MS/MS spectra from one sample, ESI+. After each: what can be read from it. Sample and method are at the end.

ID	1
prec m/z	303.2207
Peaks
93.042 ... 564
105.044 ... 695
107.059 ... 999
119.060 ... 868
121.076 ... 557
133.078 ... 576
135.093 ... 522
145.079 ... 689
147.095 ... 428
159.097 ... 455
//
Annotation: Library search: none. No confident formula. Observed at 585 s.

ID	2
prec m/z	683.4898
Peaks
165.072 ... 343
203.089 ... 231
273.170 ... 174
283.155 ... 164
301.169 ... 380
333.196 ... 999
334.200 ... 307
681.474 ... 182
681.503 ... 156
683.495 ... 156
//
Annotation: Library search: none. No confident formula. Observed at 585 s.

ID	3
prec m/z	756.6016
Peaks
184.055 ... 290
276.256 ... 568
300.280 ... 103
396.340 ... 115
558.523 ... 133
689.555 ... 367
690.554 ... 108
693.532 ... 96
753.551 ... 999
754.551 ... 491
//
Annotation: Best ion formula, uncertain: C43H82NO9+. This scan alone may not settle the call. Much of the strong signal is not assigned to this ion. Observed at 595 s.

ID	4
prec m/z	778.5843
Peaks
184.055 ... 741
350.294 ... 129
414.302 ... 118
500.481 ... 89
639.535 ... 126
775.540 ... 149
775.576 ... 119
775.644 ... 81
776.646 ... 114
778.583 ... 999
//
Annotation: Best ion formula, uncertain: C43H81NNaO9+. This ion alone may not settle the call. Observed at 595 s.

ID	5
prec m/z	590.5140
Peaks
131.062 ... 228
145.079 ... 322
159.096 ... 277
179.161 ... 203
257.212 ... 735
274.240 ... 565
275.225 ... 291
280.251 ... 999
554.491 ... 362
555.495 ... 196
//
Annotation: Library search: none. No confident formula. Losses from the precursor: 2 H2O to 554.491. Observed at 603 s.

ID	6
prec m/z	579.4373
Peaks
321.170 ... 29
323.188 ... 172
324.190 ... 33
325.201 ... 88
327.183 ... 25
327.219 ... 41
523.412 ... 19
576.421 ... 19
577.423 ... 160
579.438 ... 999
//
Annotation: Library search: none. Ranked ion formulas (unconfirmed): C33H59N2O6+ 0.14. Observed at 603 s.

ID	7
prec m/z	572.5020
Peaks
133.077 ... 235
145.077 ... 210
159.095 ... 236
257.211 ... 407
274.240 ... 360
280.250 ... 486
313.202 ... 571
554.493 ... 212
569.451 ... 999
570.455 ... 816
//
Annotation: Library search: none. No confident formula. Observed at 603 s.

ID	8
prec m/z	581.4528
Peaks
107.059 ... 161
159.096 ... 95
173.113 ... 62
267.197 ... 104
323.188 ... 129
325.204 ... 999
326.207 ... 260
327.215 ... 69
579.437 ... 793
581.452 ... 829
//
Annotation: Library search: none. No confident formula. Observed at 606 s.

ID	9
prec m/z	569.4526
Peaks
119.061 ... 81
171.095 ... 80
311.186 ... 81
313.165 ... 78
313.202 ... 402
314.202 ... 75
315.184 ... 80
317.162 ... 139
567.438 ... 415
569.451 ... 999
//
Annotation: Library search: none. No confident formula. By mass alone: 119.061 C7H7N2+. Observed at 612 s.

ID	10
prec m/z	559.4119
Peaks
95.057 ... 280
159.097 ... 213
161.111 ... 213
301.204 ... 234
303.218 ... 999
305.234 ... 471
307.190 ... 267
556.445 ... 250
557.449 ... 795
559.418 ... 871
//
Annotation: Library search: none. No confident formula. Observed at 618 s.

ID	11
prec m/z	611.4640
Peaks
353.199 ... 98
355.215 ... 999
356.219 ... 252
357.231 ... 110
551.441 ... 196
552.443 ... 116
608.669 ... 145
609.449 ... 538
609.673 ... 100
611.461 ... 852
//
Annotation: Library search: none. No confident formula. Losses from the precursor: C2H4O2 to 551.441. Observed at 619 s.

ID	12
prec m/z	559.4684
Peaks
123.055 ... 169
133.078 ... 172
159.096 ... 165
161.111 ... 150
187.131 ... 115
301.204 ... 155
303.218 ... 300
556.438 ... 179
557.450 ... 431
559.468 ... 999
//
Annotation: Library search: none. No confident formula. By mass alone: 123.055 C6H7N2O+. Observed at 620 s.

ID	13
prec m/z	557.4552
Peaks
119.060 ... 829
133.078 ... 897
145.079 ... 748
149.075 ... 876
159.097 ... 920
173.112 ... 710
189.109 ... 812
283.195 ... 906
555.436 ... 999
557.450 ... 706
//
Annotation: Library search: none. No confident formula. Observed at 621 s.

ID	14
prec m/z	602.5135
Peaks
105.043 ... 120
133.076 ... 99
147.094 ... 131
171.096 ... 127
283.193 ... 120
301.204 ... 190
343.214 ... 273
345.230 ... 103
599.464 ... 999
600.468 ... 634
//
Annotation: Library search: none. No confident formula. Observed at 621 s.

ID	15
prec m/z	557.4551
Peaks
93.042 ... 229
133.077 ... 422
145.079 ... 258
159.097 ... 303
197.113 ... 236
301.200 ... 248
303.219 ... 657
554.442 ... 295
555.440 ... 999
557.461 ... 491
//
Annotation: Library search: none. No confident formula. Observed at 622 s.

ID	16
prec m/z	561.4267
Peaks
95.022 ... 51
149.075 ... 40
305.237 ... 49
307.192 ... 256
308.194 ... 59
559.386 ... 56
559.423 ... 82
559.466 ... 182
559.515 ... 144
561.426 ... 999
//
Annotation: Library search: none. No confident formula. Observed at 637 s.

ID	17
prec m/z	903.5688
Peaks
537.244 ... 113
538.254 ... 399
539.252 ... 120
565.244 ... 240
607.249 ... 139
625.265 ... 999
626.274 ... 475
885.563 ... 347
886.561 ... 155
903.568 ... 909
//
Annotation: C55H75N4O7+; most likely C55H74N4O7 as [M+H]+. No structure assigned. Class: Tetrapyrroles and derivatives. This scan alone may not settle the call. Observed at 639 s.
Possible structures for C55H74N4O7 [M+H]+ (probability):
  C=Cc1c(C)c2cc3nc(c4c5nc(cc6[nH]c(cc1[nH]2)c(C)c6CC)C(C)=C5C(=O)OC4(O)C(=O)OC)C(CCC(=O)OCC=C(C)CCCC(C)CCCC(C)CCCC(C)C)C3C, p=38%
  not listed, p=62%
Annotated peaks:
  903.568: C55H75N4O7+ (precursor)
  886.561: C55H74N4O6+•
  626.274: C35H38N4O7+•
  625.265: C35H37N4O7+
  565.244: C33H33N4O5+
  539.252: C33H35N2O5+
  538.254: C29H36N3O7+

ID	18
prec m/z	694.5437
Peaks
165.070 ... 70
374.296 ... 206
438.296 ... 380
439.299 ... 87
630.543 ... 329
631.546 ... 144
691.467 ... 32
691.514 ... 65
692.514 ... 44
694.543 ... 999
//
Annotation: Reads as inorganic or metal-containing ion. This scan alone may not settle the call. Observed at 639 s.

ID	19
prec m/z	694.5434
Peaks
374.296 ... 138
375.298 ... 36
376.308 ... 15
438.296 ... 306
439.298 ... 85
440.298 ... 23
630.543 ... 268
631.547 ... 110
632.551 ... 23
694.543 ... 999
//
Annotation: Reads as inorganic or metal-containing ion. This scan alone may not settle the call. Observed at 642 s.

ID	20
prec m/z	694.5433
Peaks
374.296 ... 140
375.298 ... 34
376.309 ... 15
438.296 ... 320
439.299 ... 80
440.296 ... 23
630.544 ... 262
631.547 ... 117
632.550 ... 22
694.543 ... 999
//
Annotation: Reads as inorganic or metal-containing ion. This scan alone may not settle the call. Observed at 643 s.

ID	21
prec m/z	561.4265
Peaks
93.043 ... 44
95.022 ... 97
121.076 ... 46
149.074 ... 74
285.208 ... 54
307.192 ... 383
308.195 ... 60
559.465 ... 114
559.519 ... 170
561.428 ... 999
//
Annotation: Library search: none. No confident formula. Observed at 643 s.

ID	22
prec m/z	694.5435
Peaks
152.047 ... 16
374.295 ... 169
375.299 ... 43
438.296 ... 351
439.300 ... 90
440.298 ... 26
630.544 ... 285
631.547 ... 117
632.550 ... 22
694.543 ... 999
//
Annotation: Reads as inorganic or metal-containing ion. This scan alone may not settle the call. Observed at 645 s.

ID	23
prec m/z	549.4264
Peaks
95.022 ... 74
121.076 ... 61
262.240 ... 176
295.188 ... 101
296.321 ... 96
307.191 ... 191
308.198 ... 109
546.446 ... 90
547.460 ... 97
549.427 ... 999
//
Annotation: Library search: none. No confident formula. Observed at 652 s.

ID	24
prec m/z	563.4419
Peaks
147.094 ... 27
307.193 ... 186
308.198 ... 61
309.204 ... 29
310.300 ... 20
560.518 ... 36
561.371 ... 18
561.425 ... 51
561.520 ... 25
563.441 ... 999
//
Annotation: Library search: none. No confident formula. Observed at 657 s.

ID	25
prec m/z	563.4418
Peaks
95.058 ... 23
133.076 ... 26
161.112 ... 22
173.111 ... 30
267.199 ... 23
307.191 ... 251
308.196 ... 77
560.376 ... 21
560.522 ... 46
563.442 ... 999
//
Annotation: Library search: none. No confident formula. Observed at 662 s.

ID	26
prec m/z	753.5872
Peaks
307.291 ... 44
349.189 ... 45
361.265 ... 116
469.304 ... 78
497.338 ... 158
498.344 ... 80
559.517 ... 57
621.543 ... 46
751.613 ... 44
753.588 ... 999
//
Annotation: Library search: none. No confident formula. Losses from the precursor: C5H8O4 to 621.543. Observed at 668 s.

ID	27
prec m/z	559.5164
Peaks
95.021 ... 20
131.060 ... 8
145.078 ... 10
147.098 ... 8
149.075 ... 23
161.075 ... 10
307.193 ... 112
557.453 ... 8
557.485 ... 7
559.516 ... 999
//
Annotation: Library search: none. No confident formula. By mass alone: 131.060 C8H7N2+. Observed at 671 s.

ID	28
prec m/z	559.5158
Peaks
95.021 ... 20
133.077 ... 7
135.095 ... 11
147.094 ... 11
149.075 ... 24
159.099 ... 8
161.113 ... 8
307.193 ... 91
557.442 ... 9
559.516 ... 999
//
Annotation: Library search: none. No confident formula. Observed at 672 s.

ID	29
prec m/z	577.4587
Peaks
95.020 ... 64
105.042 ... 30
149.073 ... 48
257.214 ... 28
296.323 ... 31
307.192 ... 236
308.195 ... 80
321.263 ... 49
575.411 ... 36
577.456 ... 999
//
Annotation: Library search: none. No confident formula. Observed at 686 s.

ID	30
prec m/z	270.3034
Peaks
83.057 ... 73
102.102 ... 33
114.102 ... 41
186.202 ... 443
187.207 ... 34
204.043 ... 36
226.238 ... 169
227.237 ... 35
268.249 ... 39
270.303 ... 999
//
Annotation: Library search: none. No confident formula. Observed at 696 s.

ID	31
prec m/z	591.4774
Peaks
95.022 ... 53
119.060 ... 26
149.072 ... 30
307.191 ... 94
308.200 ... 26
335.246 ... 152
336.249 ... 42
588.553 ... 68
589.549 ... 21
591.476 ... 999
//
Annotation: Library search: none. No confident formula. By mass alone: 119.060 C7H7N2+. Observed at 711 s.

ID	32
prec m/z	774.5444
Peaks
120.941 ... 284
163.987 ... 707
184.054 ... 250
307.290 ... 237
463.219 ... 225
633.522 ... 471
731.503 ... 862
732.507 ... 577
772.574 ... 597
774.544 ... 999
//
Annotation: Best ion formula, uncertain: C43H78NNaO7P+. This ion alone may not settle the call. Observed at 725 s.

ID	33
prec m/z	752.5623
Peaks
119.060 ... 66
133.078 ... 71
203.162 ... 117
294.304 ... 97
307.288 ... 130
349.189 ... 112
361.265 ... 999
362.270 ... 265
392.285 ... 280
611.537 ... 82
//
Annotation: Best ion formula, uncertain: C43H79NO7P+. This scan alone may not settle the call. Observed at 729 s.

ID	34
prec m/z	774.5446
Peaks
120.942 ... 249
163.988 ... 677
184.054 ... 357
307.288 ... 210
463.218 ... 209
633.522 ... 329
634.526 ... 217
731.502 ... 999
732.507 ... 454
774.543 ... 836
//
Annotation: Best ion formula, uncertain: C43H78NNaO7P+. This ion alone may not settle the call. Observed at 730 s.

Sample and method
Source: Sarcophyton glaucum
Mass spectrometer: maXis
This injection: genotype: clade F; method: C18 reverse phase, ESI positive, maXis; latitude and longitude as deposited: 6.98 N, 134.22 E; material: soft coral tissue, dried; extract: dichloromethane-methanol (1:1)
Data set: Sarcophyton coral samples from Palau
Tags: coral
Accession: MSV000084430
